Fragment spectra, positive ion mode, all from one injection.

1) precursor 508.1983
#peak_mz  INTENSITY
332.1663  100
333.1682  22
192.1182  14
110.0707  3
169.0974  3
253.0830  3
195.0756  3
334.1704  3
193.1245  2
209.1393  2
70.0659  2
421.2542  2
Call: Ion C25H31FNO9+, likely [M+H]+ of C25H30FNO9; structure open. Likely class: Organooxygen compounds. Confidence 0.87. Retention 4.0 min.
Candidates for C25H30FNO9 [M+H]+, with the chance of each: COc1cc(OCC2CNCCC2c2ccc(F)cc2)ccc1OC1OC(C(=O)O)C(O)C(O)C1O, p=0.15; COc1cc(OC2OC(C(=O)O)C(O)C(O)C2O)ccc1OCC1CNCCC1c1ccc(F)cc1 (in silico), p=0.05; COc1ccc(OCC2CNCCC2c2ccc(F)cc2)cc1OC1OC(C(=O)O)C(O)C(O)C1O (in silico), p=0.03; other, p=0.77
Peak formulas, by exact mass: 192.1182: C12H15FN+

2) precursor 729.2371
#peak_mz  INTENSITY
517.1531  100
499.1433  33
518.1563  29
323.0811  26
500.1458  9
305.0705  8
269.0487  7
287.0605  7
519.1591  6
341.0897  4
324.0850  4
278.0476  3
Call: Candidate ion formulas, none certain: C31H41N2O18+ (100% of fragment height). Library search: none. Retention 5.6 min.

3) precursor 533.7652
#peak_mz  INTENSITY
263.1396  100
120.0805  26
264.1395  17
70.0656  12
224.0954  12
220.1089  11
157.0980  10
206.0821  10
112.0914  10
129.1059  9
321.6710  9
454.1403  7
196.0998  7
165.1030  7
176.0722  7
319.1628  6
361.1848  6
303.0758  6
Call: Small ions: 120.0805 C8H10N+, 70.0656 C4H8N+. Possible markers: 120.0805 (phenylalanine immonium). No confident formula. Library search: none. Retention 4.0 min.

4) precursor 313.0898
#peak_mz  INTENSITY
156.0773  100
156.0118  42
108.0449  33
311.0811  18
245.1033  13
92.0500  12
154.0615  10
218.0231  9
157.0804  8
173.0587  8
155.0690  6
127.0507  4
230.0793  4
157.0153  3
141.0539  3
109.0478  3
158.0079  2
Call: Small ions: 154.0615 C6H8N3O2+, 92.0500 C6H6N+. No confident formula. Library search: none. Retention 4.4 min.

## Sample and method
Source: Homo sapiens
Mass spectrometer: maXis
Study design: Human plasma from a cohort with HIV, AIDS and depression, plus healthy participants, was profiled to test a low-biomass untargeted metabolomics protocol. Groups are defined by health status, and extraction blanks are included.
Material: blood plasma
Method: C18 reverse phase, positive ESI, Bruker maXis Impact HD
Clinical group: AIDS
Extract: ethanol-water (9:1)
Project: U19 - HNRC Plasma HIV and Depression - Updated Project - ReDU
Keywords: HNRC, Plasma, HIV, Depression
Repository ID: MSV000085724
